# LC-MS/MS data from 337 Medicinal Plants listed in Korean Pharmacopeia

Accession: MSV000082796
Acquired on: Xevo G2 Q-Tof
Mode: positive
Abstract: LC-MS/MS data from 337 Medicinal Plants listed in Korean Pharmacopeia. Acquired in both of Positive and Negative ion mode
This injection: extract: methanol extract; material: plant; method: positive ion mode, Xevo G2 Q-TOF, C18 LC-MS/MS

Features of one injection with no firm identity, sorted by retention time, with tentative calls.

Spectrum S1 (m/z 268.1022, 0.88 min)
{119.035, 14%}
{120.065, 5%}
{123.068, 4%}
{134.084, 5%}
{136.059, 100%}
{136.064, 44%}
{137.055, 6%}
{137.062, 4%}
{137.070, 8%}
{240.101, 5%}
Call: Ion C10H14N5O4+, likely [M+H]+ of C10H13N5O4; structure open. Likely class: Purine nucleosides. Estimated probability 0.75.
Peak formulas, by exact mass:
119.035 C5H3N4+
120.065 C4H10NO3+
136.059 C4H10NO4+
137.055 C3H9N2O4+
Ranked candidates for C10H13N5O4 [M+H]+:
Adenosine, Nc1ncnc2c1ncn2C1OC(CO)C(O)C1O (25%)
2-(hydroxymethyl)-5-(2-imino-1H-purin-9-yl)oxolane-3,4-diol, N=c1nc2c(c[nH]1)ncn2C1OC(CO)C(O)C1O (3%)
something else (72%)

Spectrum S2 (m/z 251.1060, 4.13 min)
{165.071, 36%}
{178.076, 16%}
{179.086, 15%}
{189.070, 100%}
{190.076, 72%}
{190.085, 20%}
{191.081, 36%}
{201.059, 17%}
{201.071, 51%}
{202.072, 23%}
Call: Ion C17H15O2+, likely [M+H]+ of C17H14O2; structure open. Estimated probability 0.76.
Peak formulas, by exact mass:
179.086 C14H11+ (C3H4O2 lost)
189.070 C15H9+ (C2H6O2 lost)

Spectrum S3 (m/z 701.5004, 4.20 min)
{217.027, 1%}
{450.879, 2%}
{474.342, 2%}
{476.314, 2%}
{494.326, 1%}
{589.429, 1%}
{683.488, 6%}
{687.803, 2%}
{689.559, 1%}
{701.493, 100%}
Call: Mass differences fit H2O to 683.488. Formula candidates: C48H65N2O2+ (score 0.19, explains 73%).

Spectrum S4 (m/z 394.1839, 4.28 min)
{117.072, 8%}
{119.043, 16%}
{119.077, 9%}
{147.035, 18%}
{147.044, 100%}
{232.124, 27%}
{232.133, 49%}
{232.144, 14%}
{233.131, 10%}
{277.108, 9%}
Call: Ion C20H28NO7+, likely [M+H]+ of C20H27NO7; structure open. This scan alone may not settle the call. Estimated probability 0.82.
Peak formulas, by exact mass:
147.044 C9H7O2+
232.133 C14H18NO2+
233.131 C18H17+
Ranked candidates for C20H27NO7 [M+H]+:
O=C(C=Cc1ccc(OC2OC(CO)C(O)C(O)C2O)cc1)N1CCCCC1 (in silico) (18%)
something else (82%)

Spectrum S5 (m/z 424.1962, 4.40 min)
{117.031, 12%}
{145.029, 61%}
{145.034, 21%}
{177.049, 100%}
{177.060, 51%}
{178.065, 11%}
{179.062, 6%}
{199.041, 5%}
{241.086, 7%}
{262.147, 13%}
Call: No confident match or formula.

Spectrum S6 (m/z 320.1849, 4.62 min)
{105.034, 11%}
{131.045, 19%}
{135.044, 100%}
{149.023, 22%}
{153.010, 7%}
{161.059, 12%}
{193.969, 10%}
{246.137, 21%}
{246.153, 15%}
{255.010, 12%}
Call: Best ion formula, uncertain: C18H26NO4+. Estimated probability 0.88.
Peak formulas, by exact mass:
105.034 C7H5O+
135.044 C8H7O2+
149.023 C8H5O3+
161.059 C10H9O2+

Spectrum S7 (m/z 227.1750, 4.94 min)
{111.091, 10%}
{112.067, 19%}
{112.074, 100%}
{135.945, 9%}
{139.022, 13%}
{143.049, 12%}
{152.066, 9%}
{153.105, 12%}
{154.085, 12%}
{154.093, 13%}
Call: Ion C12H23N2O2+, likely [M+H]+ of C12H22N2O2; structure open. Some main peaks are unassigned, so the spectrum may be mixed.

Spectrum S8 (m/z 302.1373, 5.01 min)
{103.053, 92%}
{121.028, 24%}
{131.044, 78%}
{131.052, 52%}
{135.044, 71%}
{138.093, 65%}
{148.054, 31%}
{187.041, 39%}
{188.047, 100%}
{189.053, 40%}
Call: Ion C17H20NO4+, likely [M+H]+ of C17H19NO4; structure open. Estimated probability 0.81.
Peak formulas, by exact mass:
103.053 C8H7+
121.028 C7H5O2+
135.044 C8H7O2+
Ranked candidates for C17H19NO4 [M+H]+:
O=C(C1OC1C=Cc1ccc2c(c1)OCO2)N1CCCCC1 (14%)
something else (86%)

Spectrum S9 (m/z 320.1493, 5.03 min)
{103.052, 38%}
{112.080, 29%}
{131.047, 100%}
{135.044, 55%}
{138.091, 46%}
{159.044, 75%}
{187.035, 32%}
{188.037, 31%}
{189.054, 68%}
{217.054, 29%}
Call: Ion C17H22NO5+, likely [M+H]+ of C17H21NO5; structure open.

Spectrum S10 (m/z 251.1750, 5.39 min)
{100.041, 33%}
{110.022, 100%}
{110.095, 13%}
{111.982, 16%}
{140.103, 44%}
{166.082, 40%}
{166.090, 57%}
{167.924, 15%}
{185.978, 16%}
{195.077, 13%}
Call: Best ion formula, uncertain: C14H23N2O2+. Some main peaks are unassigned, so the spectrum may be mixed.

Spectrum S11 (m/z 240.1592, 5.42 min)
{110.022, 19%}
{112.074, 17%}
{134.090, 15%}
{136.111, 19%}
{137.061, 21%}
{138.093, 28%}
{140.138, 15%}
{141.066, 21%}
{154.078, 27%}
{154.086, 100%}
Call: Ion C13H22NO3+, likely [M+H]+ of C13H21NO3; structure open. Estimated probability 0.81.
Peak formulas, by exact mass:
110.022 C5H4NO2+
112.074 C6H10NO+
136.111 C9H14N+
154.086 C8H12NO2+ (C5H10O lost)

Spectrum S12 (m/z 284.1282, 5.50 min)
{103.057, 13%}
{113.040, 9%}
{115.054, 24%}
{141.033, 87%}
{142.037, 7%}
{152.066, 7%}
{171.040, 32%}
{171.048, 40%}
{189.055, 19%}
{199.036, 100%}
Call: Ion C17H18NO3+, likely [M+H]+ of C17H17NO3; structure open. This scan alone may not settle the call. Estimated probability 0.91.
Peak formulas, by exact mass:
115.054 C9H7+
199.036 C12H7O3+ (C5H11N lost)

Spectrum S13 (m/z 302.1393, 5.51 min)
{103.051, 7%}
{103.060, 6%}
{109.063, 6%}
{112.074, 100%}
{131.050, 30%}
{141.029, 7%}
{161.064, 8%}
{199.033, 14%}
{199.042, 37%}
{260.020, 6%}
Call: [M+H]+ of C17H19NO4, probably O=C(C1OC1C=Cc1ccc2c(c1)OCO2)N1CCCCC1. Estimated probability 0.83.
Peak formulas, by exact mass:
109.063 C7H9O+
112.074 C6H10NO+ from *C(=O)N1CCCCC1
Ranked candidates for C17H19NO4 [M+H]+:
O=C(C1OC1C=Cc1ccc2c(c1)OCO2)N1CCCCC1 (83%)
something else (17%)

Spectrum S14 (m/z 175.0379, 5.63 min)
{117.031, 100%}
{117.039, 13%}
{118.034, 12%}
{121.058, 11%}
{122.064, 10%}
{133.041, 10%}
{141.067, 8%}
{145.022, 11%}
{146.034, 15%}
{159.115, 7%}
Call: Best ion formula, uncertain: C10H7O3+. Some main peaks are unassigned, so the spectrum may be mixed.

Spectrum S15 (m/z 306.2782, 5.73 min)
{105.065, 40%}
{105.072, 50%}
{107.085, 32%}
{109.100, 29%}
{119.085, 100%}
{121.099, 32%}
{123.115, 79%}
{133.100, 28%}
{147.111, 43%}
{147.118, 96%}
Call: The ion is C20H36NO+.

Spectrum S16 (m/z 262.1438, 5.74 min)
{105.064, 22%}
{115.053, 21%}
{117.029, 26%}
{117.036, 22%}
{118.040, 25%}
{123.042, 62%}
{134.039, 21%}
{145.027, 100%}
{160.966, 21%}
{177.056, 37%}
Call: Best ion formula, uncertain: C15H20NO3+.

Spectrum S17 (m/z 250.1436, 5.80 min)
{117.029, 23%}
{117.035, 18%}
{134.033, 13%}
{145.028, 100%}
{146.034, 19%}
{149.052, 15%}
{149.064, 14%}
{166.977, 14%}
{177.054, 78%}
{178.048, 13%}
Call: Best ion formula, uncertain: C14H20NO3+. Some main peaks are unassigned, so the spectrum may be mixed.

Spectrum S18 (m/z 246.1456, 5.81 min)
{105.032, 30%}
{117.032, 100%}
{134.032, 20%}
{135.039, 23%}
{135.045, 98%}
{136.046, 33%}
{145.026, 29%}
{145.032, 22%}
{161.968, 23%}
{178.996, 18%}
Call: Best ion formula, uncertain: C13H21NNaO2+. This ion alone may not settle the call. Some main peaks are unassigned, so the spectrum may be mixed.

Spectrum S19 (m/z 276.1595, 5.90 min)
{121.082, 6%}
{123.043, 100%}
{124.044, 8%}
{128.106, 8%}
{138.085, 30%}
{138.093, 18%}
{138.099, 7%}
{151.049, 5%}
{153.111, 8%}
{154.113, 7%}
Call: Best ion formula, uncertain: C16H22NO3+. Estimated probability 0.84.
Peak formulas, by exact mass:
123.043 C7H7O2+
128.106 C7H14NO+

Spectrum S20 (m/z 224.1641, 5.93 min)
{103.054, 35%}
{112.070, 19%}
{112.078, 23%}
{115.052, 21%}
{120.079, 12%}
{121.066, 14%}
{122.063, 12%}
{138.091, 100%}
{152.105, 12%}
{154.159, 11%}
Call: By mass alone: 154.159 C10H20N+. Formula candidates: C13H22NO2+ (score 0.47, explains 42%).

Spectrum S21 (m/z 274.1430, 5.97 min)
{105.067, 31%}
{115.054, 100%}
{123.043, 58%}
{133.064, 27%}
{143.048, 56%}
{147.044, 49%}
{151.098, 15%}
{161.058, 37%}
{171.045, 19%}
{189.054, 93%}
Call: Tentatively O=C(C=CC=Cc1ccc(O)c(O)c1)N1CCCCC1 (C16H19NO3, [M+H]+). Estimated probability 0.64.
Peak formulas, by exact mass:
115.054 C9H7+
123.043 C7H7O2+
133.064 C9H9O+
143.048 C10H7O+
147.044 C9H7O2+
161.058 C10H9O2+
171.045 C11H7O2+
189.054 C11H9O3+ (C5H11N lost)
Ranked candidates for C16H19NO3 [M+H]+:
O=C(C=CC=Cc1ccc(O)c(O)c1)N1CCCCC1 (64%)
O=C(C=CC=Cc1cccc(O)c1O)N1CCCCC1 (in silico) (3%)
something else (33%)

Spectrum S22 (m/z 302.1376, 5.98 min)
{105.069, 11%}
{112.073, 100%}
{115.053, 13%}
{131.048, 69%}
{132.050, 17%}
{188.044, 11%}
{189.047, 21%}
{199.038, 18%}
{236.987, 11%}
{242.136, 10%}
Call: The ion is C17H20NO4+.

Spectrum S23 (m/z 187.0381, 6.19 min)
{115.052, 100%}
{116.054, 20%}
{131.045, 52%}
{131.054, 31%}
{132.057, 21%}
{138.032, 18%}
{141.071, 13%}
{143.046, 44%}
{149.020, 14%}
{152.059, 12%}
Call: Ion C11H7O3+, likely [M+H]+ of C11H6O3; structure open. Some main peaks are unassigned, so the spectrum may be mixed.

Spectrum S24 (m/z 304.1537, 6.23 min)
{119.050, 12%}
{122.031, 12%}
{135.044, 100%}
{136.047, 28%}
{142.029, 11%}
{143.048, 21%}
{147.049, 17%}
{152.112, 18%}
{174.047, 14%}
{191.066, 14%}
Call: Ion C17H22NO4+, likely [M+H]+ of C17H21NO4; structure open.

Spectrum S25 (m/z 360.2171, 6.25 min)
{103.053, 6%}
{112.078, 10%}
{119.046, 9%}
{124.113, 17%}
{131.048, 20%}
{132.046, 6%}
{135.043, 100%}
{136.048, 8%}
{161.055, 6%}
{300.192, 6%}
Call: Best ion formula, uncertain: C21H30NO4+. Estimated probability 0.85.
Peak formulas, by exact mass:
103.053 C8H7+
131.048 C9H7O+
135.043 C8H7O2+
300.192 C19H26NO2+ (C2H4O2 lost)

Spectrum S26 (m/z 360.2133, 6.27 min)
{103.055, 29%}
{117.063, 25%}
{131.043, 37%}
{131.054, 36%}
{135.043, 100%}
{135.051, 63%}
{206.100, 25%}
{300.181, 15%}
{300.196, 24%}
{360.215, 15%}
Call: Best ion formula, uncertain: C21H30NO4+. This scan alone may not settle the call. Estimated probability 0.83.
Peak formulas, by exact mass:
103.055 C8H7+
135.043 C8H7O2+
300.196 C19H26NO2+ (C2H4O2 lost)
360.215 C21H30NO4+ (precursor)

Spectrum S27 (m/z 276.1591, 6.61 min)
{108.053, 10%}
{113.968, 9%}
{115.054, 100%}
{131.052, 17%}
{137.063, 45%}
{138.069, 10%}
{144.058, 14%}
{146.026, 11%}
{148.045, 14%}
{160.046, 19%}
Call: The ion is C16H22NO3+.

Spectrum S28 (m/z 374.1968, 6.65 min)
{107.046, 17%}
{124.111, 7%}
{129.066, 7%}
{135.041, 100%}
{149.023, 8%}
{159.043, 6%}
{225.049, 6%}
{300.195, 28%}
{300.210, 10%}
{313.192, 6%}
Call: The ion is C21H28NO5+. This scan alone may not settle the call. Some main peaks are unassigned, so the spectrum may be mixed.

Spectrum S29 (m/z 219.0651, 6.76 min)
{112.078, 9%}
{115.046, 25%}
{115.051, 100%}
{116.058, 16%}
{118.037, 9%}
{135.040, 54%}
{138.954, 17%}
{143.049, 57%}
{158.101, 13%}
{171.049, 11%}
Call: Ion C12H11O4+, likely [M+H]+ of C12H10O4; structure open. Some main peaks are unassigned, so the spectrum may be mixed.

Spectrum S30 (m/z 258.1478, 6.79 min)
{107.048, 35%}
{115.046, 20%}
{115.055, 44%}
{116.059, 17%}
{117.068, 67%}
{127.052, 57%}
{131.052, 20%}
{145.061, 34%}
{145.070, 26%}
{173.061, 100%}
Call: The ion is C16H20NO2+. This scan alone may not settle the call.

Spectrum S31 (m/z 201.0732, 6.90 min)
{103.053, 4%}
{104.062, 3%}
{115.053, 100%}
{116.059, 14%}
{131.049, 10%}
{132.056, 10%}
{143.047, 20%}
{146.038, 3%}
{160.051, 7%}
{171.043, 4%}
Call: Formula candidates: C13H13S+ (score 0.17, explains 29%).

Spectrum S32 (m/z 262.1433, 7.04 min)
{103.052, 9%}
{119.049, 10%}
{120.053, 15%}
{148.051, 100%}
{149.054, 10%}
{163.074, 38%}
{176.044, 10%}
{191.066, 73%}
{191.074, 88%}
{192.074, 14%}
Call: The ion is C15H20NO3+.

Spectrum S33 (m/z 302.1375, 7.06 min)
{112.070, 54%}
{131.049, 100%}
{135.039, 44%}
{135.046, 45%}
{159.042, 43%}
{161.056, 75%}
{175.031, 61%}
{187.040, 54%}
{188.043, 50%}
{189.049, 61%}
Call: [M+H]+ of C17H19NO4; a weak lead is O=C(C1OC1C=Cc1ccc2c(c1)OCO2)N1CCCCC1 or something close to it. Some main peaks are unassigned, so the spectrum may be mixed.

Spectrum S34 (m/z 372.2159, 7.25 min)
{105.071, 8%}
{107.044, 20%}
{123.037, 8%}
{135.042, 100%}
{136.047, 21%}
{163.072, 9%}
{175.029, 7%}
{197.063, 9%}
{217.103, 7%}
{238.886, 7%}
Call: Best ion formula, uncertain: C22H30NO4+. Estimated probability 0.63.
Peak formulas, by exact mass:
135.042 C8H7O2+
